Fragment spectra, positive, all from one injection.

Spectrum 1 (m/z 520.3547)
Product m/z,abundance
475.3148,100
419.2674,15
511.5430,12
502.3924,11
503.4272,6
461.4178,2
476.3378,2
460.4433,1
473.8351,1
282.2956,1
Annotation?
Best ion formula, uncertain: C30H51NO4P+. This scan alone may not settle the call. Some main peaks are unassigned, so the spectrum may be mixed. Retention 1204 s.

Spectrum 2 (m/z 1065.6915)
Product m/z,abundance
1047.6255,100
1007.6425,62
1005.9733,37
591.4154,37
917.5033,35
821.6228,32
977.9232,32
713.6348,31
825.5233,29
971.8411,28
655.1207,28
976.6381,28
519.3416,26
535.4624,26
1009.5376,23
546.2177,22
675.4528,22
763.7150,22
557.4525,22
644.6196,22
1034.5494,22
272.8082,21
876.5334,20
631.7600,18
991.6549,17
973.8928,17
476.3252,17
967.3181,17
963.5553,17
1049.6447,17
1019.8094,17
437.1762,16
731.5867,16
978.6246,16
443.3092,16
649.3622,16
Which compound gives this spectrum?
Best ion formula, uncertain: C52H104N2NaO14P2+. Another ion of the same compound would help confirm this. Retention 1277 s.

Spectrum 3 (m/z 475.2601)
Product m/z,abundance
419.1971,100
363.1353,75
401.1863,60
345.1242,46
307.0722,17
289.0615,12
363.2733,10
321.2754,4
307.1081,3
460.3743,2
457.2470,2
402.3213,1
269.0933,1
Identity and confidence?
Mass differences fit C4H8 to 419.1971. Formula candidates: C26H39N2O4S+ (95% of fragment height). Retention 1357 s.

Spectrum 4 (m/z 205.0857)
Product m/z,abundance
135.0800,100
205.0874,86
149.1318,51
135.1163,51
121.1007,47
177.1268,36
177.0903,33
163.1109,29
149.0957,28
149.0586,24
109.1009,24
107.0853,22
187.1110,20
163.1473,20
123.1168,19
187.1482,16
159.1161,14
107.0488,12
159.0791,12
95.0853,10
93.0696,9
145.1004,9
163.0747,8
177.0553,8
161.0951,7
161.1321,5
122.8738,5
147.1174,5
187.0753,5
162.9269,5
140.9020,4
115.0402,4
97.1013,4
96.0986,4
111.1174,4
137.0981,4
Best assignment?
The ion is C12H13O3+. Retention 1365 s.

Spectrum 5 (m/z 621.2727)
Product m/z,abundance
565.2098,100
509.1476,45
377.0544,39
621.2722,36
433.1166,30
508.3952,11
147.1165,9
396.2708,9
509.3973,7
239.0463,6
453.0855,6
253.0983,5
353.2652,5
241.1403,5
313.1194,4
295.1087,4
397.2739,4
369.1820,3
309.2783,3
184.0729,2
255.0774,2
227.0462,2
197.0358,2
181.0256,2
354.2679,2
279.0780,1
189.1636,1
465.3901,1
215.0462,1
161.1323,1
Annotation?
Mass differences fit C4H8 to 565.2098. Small ions: 147.1165 C11H15+. Retention 1391 s.

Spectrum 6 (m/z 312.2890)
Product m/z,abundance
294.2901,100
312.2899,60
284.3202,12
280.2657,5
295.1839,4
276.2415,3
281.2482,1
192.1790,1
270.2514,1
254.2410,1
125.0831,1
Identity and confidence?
Best ion formula, uncertain: C19H38NO2+. Some main peaks are unassigned, so the spectrum may be mixed. Retention 1412 s.

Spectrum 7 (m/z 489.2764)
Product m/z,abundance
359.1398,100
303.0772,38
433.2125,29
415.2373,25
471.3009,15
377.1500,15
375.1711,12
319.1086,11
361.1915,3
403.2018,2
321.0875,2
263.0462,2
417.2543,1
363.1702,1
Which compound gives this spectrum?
Mass differences fit C4H8 to 433.2125. Formula candidates: C28H42O5P+ (92% of fragment height); C27H41N2O4S+ (92% of fragment height). Retention 1586 s.

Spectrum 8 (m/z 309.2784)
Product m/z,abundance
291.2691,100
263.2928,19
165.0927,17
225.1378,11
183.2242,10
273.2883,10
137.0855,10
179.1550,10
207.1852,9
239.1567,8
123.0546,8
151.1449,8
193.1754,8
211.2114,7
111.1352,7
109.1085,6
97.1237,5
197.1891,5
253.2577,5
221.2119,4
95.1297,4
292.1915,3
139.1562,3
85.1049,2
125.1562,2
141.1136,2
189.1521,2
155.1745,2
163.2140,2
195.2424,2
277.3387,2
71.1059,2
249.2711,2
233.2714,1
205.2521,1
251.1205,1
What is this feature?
Ion C20H37O2+, likely [M+H]+ of C20H36O2; structure open. Confidence 0.74. Retention 1709 s.
Peak assignments: 291.2691 = C20H35O+; 197.1891 = C13H25O+

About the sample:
Organism or sample type: Homo sapiens
Acquired on: LTQ Orbitrap Velos
Run details: method: lipidomics LC-MS/MS, HSST3 column, positive mode; treatment: mock infection (control); material: primary lung fibroblasts; time: 48 h
Data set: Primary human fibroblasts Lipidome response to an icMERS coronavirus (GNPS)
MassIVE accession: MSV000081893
